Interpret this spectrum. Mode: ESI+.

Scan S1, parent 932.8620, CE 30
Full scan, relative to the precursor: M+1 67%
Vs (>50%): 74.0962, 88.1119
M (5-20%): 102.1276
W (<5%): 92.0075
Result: Tentative composition C59H114NO6+. (p = 0.75). RT = 26.0 min

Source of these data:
Organism: Mus musculus
MS platform: Thermo Q Exactive Orbitrap
Treatment: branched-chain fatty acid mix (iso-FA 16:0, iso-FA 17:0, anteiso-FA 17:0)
Time: 96 h
Strain: 3T3-L1
Material: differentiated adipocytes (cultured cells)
Genotype: wild type
Dose: 100 uM
Study: Quantifying acyl-chain diversity in isobaric compound lipids containing monomethyl branched-chain fatty acids
